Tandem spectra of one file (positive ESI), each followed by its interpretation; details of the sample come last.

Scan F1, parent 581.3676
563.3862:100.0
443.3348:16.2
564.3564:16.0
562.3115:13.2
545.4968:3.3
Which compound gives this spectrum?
Composition C30H54NaO9+; not identified further. This ion alone may not settle the call. Observed at 358 s.

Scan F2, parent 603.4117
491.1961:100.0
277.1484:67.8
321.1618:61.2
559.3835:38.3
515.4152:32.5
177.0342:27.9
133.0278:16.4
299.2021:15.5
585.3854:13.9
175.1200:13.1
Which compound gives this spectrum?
Tentative composition C32H59O10+. This scan alone may not settle the call. Some main peaks are unassigned, so the spectrum may be mixed. Observed at 359 s.

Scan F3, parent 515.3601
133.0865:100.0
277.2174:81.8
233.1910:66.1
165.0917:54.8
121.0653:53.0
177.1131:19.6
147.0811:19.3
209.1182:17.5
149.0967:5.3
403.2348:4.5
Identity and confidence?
Tentatively CC(C)(C)CC(C)(C)c1ccc(OCCOCCOCCOCCOCCOCCOCCO)cc1 (C28H50O8, [M+H]+). Likely class: Benzene and substituted derivatives. Observed at 366 s.
Possible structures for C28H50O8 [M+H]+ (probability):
  CC(C)(C)CC(C)(C)c1ccc(OCCOCCOCCOCCOCCOCCOCCO)cc1 (0.67)
  CCCCCCCCc1ccc(OCCOCCOCCOCCOCCOCCOCCO)cc1 (0.03)
  something else (0.30)
Peaks:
  403.2348: C20H35O8+
  277.2174: C18H29O2+
  233.1910: C16H25O+
  209.1182: C12H17O3+
  165.0917: C10H13O2+
  149.0967: C10H13O+
  147.0811: C10H11O+
  121.0653: C8H9O+

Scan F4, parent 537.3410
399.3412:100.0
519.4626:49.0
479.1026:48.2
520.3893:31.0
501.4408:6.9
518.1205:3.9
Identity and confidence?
Composition C28H50NaO8+; not identified further. This ion alone may not settle the call. Observed at 367 s.

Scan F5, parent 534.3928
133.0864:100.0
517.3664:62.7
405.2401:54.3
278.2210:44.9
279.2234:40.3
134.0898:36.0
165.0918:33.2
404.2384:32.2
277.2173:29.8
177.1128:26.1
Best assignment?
Tentative composition C28H54NO8+. What was isolated is the M+2 isotope of that ion. Observed at 362 s.

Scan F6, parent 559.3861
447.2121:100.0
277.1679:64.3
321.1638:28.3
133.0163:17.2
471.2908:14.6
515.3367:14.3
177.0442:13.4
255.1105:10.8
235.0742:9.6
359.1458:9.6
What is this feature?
Composition C30H55O9+; not identified further. This scan alone may not settle the call. Some main peaks are unassigned, so the spectrum may be mixed. Observed at 357 s.

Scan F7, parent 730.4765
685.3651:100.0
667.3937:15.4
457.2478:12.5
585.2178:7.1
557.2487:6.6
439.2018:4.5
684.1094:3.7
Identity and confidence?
Tentative composition C38H68NO12+. This scan alone may not settle the call. Some main peaks are unassigned, so the spectrum may be mixed. Observed at 366 s.

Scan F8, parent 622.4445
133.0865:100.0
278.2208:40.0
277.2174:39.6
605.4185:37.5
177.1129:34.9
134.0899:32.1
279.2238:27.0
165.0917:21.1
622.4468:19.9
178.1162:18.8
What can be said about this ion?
Composition C32H62NO10+; not identified further. What was isolated is the M+2 isotope of that ion. Observed at 358 s.

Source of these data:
Source: Homo sapiens
Instrument: LTQ Orbitrap Velos
Study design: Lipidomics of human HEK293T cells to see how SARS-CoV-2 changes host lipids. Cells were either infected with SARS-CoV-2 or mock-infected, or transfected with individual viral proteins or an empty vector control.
Sample: treatment: mock infection; material: cells; strain: HEK293T-ACE2; time: 24 h
Title: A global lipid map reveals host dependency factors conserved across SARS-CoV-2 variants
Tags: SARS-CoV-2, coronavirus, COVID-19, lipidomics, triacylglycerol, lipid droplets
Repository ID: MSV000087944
